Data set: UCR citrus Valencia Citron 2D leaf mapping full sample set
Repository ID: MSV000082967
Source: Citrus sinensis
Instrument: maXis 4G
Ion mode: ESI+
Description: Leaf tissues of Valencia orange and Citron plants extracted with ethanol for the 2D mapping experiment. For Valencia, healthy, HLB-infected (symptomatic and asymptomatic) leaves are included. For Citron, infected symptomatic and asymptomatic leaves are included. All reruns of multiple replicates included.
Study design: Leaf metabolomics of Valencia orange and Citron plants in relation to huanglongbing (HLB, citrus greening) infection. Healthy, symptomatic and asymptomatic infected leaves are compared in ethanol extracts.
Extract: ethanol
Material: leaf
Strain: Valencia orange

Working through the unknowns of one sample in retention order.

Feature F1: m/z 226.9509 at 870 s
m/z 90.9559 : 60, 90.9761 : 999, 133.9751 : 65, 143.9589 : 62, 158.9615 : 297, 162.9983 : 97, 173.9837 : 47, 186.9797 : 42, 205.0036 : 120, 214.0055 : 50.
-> Likely inorganic or metal-containing ion.

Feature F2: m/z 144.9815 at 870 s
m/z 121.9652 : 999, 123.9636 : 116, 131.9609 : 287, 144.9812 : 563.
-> Likely inorganic or metal-containing ion.

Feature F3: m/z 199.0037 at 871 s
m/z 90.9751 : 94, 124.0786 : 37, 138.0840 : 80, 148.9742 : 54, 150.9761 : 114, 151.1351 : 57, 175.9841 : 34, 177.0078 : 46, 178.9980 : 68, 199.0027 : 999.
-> Likely inorganic or metal-containing ion. A better scan would help confirm this.

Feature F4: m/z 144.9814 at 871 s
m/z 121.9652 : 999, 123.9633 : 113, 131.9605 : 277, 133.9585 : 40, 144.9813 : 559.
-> Likely inorganic or metal-containing ion.

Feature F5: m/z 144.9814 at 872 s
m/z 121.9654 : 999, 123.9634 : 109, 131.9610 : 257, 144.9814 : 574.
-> Likely inorganic or metal-containing ion.

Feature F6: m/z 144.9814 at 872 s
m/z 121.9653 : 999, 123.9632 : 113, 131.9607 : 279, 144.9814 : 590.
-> Likely inorganic or metal-containing ion.

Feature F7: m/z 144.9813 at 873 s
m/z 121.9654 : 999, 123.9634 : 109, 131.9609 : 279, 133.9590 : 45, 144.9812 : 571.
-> Likely inorganic or metal-containing ion.

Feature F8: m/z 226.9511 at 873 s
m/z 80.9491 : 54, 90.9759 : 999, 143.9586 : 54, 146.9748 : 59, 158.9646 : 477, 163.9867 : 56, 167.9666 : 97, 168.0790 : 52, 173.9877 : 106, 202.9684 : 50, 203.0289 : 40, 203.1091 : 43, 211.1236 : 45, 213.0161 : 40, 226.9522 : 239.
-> Likely inorganic or metal-containing ion.

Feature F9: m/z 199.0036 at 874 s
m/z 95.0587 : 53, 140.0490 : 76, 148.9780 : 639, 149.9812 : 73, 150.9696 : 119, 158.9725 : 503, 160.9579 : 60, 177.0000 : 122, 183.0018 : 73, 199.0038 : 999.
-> Likely inorganic or metal-containing ion.

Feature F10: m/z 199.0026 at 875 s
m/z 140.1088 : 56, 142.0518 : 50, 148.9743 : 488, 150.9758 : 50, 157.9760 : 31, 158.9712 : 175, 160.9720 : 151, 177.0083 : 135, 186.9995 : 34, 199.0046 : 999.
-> Likely inorganic or metal-containing ion.

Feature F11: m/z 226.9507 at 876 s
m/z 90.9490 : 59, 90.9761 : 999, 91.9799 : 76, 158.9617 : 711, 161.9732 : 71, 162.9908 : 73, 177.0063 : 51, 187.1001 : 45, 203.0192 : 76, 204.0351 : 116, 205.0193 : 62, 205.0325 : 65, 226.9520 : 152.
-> Likely inorganic or metal-containing ion.

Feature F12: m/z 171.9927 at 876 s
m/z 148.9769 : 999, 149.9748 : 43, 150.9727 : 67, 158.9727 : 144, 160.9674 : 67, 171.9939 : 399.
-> Likely inorganic or metal-containing ion.

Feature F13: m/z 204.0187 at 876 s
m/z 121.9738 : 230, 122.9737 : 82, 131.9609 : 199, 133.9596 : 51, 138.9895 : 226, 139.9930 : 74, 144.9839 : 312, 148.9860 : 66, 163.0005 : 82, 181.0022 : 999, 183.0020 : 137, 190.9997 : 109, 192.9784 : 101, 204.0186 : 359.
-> Reads as iron adduct ion (FeC5H12N2O3+). A better scan would help confirm this.

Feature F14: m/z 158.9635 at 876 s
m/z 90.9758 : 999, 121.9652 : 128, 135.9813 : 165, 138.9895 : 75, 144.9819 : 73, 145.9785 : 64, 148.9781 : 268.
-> Likely inorganic or metal-containing ion.

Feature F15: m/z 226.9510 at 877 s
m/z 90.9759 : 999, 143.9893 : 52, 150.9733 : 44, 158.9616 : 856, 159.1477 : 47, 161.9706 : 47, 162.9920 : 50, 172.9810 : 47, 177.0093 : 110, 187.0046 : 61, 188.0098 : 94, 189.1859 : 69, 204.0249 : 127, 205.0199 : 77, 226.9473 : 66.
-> Likely inorganic or metal-containing ion.

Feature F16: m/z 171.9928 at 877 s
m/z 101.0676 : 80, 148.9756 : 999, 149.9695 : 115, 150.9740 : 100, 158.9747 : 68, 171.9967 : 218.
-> Likely inorganic or metal-containing ion.

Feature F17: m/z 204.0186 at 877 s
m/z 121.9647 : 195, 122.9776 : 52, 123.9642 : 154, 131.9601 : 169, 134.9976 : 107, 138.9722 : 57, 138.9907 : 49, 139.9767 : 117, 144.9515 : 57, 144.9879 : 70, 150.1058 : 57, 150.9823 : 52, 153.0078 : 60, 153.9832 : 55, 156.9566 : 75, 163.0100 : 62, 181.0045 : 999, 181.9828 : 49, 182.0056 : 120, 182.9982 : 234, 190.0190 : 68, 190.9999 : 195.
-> Reads as iron adduct ion (FeC5H12N2O3+).

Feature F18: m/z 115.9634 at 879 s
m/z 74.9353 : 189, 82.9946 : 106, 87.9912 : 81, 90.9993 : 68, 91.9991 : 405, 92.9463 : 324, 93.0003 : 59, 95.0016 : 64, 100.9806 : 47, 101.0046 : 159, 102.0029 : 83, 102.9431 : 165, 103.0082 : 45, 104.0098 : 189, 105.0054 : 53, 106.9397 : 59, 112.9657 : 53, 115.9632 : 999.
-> Likely inorganic or metal-containing ion. A better scan would help confirm this.

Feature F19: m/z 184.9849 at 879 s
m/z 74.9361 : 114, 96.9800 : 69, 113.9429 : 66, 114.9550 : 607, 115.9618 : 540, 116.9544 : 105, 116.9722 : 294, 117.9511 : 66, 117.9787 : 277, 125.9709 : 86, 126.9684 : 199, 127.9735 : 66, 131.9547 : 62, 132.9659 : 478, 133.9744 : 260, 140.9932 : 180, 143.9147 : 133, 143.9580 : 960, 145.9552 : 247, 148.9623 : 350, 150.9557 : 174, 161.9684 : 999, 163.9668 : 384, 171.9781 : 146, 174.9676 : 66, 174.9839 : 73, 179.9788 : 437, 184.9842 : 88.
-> Likely inorganic or metal-containing ion.
